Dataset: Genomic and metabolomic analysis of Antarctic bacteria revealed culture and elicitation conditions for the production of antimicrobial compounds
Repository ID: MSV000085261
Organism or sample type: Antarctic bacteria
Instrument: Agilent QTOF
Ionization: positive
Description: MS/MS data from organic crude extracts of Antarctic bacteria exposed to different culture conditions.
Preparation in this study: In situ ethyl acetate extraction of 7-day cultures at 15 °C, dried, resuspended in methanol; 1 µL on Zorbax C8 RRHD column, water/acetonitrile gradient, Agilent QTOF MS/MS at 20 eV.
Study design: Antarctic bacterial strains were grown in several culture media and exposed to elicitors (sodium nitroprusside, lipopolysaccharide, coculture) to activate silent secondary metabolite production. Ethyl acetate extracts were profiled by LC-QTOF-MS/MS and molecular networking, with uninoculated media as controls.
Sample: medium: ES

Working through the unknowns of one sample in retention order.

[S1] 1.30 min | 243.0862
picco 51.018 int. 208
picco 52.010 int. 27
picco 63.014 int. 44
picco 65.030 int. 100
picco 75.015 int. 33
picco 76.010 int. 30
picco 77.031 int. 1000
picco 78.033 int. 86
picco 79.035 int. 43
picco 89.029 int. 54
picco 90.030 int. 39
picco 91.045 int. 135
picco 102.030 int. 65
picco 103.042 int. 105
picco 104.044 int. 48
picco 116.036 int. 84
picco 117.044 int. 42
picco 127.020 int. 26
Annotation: The ion is C12H11N4O2+. This scan alone may not settle the call. Some main peaks are unassigned, so the spectrum may be mixed.

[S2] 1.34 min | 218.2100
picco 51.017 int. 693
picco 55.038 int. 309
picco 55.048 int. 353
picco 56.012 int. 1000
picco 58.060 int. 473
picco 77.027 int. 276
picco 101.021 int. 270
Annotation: Ion formula probably C12H28NO2+. This scan alone may not settle the call. Some main peaks are unassigned, so the spectrum may be mixed.

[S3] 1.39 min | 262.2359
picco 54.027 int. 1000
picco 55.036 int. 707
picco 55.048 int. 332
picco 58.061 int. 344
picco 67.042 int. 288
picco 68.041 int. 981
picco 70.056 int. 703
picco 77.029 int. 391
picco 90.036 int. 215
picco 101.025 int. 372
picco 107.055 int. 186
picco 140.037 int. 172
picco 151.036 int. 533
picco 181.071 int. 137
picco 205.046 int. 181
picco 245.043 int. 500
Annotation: Ion formula probably C14H32NO3+. This scan alone may not settle the call. Some main peaks are unassigned, so the spectrum may be mixed.

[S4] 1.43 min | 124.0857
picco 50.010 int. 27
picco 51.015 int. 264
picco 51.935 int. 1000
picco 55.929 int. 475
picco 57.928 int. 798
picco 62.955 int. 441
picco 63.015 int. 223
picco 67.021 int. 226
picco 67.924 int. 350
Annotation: Reads as inorganic or metal-containing ion. This scan alone may not settle the call.

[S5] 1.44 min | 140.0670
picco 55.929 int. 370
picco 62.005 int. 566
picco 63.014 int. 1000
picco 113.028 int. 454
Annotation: The ion is C5H11NNaO2+. Another ion of the same compound would help confirm this. Some main peaks are unassigned, so the spectrum may be mixed.

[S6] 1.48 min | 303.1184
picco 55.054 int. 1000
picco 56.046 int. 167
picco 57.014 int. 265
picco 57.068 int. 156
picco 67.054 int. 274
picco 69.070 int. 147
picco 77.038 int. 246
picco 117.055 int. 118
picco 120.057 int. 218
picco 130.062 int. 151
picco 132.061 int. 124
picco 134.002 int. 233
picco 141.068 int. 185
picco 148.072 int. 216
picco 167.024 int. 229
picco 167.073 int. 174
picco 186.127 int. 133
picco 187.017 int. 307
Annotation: Neutral losses: C6H10O5 to 141.068. By mass alone: 77.038 C6H5+, 69.070 C5H9+, 55.054 C4H7+.

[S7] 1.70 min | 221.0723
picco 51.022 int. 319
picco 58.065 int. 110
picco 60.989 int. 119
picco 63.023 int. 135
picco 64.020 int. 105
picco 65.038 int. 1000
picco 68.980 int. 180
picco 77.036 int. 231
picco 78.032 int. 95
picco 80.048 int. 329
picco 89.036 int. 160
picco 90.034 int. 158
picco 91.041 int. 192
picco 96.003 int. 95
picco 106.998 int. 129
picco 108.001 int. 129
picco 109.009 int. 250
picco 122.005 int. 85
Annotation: Ion formula probably C11H13N2OS+.
Peak assignments: 122.005 C6H4NS+ (C5H9NO lost); 109.009 C6H5S+; 90.034 C6H4N+; 80.048 C5H6N+; 68.980 C3HS+; 65.038 C5H5+; 64.020 CH6NS+; 63.023 C5H3+; 58.065 C3H8N+; 51.022 C4H3+

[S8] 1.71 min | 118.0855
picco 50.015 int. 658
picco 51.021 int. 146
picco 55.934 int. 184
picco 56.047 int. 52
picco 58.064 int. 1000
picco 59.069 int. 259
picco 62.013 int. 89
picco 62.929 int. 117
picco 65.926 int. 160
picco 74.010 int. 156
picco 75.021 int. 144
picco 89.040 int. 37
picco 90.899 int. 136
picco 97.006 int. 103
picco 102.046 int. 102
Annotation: The ion is C5H12NO2+. This scan alone may not settle the call.
Peak assignments: 58.064 C3H8N+ (C2H4O2 lost)

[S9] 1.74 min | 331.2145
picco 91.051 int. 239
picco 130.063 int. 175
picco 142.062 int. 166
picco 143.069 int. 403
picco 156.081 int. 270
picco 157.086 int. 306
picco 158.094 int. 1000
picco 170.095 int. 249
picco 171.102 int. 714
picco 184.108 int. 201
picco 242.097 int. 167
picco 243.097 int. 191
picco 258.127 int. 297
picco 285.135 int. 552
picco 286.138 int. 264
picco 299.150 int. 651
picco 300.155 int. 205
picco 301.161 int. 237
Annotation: Ion formula probably C23H27N2+. This scan alone may not settle the call. Some main peaks are unassigned, so the spectrum may be mixed.

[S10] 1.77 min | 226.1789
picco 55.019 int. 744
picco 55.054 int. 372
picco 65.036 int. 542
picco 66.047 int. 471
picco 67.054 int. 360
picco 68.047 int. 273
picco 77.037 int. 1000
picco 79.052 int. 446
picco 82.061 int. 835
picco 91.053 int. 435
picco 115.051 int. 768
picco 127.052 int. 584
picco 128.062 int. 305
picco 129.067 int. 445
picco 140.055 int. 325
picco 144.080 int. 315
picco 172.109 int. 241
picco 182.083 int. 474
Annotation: Ion formula probably C13H24NO2+. Some main peaks are unassigned, so the spectrum may be mixed.

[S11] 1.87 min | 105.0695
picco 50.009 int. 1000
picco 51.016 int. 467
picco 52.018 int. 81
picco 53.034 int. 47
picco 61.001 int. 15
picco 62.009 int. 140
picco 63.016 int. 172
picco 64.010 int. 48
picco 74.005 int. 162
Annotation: The ion is C8H9+. Some main peaks are unassigned, so the spectrum may be mixed.

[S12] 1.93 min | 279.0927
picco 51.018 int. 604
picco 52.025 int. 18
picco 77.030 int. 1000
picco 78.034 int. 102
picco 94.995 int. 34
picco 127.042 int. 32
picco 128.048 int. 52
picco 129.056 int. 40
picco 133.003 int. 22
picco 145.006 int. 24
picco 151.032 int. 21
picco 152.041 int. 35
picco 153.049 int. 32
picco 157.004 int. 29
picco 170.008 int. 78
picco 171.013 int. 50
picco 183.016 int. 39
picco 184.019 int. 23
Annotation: Ion formula probably C18H16OP+. This scan alone may not settle the call. Some main peaks are unassigned, so the spectrum may be mixed.

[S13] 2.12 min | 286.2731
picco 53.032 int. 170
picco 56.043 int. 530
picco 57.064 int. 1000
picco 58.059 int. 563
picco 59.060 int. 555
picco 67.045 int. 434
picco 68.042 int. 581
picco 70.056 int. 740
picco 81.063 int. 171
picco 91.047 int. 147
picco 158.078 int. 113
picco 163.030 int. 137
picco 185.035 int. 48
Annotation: Ion formula probably C17H36NO2+. Some main peaks are unassigned, so the spectrum may be mixed.

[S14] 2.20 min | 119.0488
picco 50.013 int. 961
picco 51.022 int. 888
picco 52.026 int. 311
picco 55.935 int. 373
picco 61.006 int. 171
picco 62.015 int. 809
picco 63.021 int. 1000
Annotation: Likely formula C8H6O ([M+H]+, ion C8H7O+).
Peak assignments: 51.022 C4H3+ (C4H4O lost)

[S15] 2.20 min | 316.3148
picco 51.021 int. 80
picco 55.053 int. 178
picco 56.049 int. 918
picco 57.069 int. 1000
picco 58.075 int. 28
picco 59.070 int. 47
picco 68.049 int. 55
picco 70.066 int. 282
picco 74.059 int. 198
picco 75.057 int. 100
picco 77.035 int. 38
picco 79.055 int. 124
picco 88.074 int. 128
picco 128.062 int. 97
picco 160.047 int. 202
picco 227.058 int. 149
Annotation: By mass alone: 88.074 C4H10NO+, 79.055 C6H7+, 74.059 C3H8NO+, 70.066 C4H8N+, 57.069 C4H9+, 56.049 C3H6N+, 55.053 C4H7+.

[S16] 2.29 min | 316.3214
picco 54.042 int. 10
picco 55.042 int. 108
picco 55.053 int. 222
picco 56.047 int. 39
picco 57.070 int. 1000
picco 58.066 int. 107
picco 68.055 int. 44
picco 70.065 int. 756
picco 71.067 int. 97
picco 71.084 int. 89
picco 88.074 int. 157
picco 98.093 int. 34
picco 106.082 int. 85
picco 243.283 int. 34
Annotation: Tentatively 2-[2-hydroxyethyl(pentadecyl)amino]ethanol, CCCCCCCCCCCCCCCN(CCO)CCO or a related isomer (C19H41NO2, [M+H]+). Likely class: Organonitrogen compounds.
Structure candidates for C19H41NO2 [M+H]+, most likely first: 2-[2-hydroxyethyl(pentadecyl)amino]ethanol, CCCCCCCCCCCCCCCN(CCO)CCO: 0.54; other: 0.46
Peak assignments: 88.074 C4H10NO+; 71.084 C5H11+; 70.065 C4H8N+; 58.066 C3H8N+; 57.070 C4H9+; 55.053 C4H7+

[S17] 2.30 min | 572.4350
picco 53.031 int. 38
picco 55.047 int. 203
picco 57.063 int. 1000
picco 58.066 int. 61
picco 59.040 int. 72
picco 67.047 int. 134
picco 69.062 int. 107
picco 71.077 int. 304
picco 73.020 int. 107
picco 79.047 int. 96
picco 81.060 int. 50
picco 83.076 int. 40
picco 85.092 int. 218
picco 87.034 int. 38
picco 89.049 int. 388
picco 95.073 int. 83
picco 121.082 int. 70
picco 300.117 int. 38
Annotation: Ion formula probably C28H62NO10+. This scan alone may not settle the call. Some main peaks are unassigned, so the spectrum may be mixed.

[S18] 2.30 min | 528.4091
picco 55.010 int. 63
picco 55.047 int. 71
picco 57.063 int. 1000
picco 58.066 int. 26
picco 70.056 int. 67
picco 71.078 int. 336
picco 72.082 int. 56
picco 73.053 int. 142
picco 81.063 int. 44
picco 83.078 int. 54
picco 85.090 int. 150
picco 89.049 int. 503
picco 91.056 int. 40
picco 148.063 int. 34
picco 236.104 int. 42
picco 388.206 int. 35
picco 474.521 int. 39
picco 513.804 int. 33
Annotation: Ion formula probably C26H58NO9+. This scan alone may not settle the call. Some main peaks are unassigned, so the spectrum may be mixed.

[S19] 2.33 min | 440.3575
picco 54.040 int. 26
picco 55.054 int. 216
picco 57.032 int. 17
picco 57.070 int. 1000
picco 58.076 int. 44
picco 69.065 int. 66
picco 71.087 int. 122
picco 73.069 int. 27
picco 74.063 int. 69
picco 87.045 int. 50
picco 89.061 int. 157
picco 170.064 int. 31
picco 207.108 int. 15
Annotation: Likely formula C22H46O7 ([M+NH4]+, ion C22H50NO7+). Likely class: Organooxygen compounds.
Structure candidates for C22H46O7 [M+NH4]+, most likely first: CCCCCCCCCCOCCOCCOCCOCCOCCOCCO: 0.50; other: 0.50
Peak assignments: 87.045 C4H7O2+; 71.087 C5H11+; 57.070 C4H9+; 55.054 C4H7+

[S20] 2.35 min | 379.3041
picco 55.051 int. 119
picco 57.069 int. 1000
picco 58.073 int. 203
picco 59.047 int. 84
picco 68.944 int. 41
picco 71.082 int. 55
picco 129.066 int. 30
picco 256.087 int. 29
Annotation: Ion formula probably C20H43O6+. Another ion of the same compound would help confirm this.
Peak assignments: 57.069 C4H9+

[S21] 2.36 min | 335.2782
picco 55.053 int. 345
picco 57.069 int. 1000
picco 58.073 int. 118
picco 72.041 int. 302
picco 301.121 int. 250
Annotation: Likely formula C18H38O5 ([M+H]+, ion C18H39O5+). Likely class: Organooxygen compounds. This scan alone may not settle the call.
Structure candidates for C18H38O5 [M+H]+, most likely first: 2-[2-[2-(2-decoxyethoxy)ethoxy]ethoxy]ethanol, CCCCCCCCCCOCCOCCOCCOCCO: 0.42; 2-[2-[2-[2-(3-methylnonoxy)ethoxy]ethoxy]ethoxy]ethanol, CCCCCCC(C)CCOCCOCCOCCOCCO: 0.05; other: 0.53
Peak assignments: 57.069 C4H9+; 55.053 C4H7+

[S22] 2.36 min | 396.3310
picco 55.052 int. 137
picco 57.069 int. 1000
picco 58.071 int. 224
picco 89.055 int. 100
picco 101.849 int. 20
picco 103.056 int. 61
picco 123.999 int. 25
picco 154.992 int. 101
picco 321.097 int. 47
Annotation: Likely formula C20H42O6 ([M+NH4]+, ion C20H46NO6+). This scan alone may not settle the call.
Structure candidates for C20H42O6 [M+NH4]+, most likely first: 2-[2-[2-[2-(2-decoxyethoxy)ethoxy]ethoxy]ethoxy]ethanol, CCCCCCCCCCOCCOCCOCCOCCOCCO: 0.27; 2-[2-[12-[2-(2-hydroxyethoxy)ethoxy]dodecoxy]ethoxy]ethanol, OCCOCCOCCCCCCCCCCCCOCCOCCO: 0.06; other: 0.67
Peak assignments: 57.069 C4H9+; 55.052 C4H7+

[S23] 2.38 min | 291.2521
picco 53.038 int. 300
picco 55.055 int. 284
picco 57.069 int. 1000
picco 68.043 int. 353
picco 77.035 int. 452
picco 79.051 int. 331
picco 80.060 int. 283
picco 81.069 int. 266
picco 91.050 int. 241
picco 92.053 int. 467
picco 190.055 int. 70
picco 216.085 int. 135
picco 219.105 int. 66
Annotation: Ion formula probably C16H35O4+. This scan alone may not settle the call.
Peak assignments: 81.069 C6H9+; 57.069 C4H9+; 55.055 C4H7+; 53.038 C4H5+

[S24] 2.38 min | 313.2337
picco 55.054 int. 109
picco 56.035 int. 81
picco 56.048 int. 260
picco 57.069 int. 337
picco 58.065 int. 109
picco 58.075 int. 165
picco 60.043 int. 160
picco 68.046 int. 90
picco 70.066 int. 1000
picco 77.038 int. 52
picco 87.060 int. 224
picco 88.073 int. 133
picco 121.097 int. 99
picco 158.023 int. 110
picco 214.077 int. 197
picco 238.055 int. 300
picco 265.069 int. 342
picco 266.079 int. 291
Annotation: By mass alone: 70.066 C4H8N+, 60.043 C2H6NO+, 58.065 C3H8N+, 57.069 C4H9+, 56.048 C3H6N+, 55.054 C4H7+.

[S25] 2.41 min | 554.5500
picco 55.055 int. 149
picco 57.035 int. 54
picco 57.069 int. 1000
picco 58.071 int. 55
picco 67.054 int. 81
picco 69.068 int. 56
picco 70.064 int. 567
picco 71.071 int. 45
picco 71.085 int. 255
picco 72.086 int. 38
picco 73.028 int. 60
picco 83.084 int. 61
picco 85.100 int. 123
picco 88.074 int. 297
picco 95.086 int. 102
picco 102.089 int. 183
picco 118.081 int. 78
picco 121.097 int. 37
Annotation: Ion formula probably C35H72NO3+.
Peak assignments: 95.086 C7H11+; 85.100 C6H13+; 83.084 C6H11+; 73.028 C3H5O2+; 71.085 C5H11+; 67.054 C5H7+; 57.069 C4H9+; 57.035 C3H5O+; 55.055 C4H7+
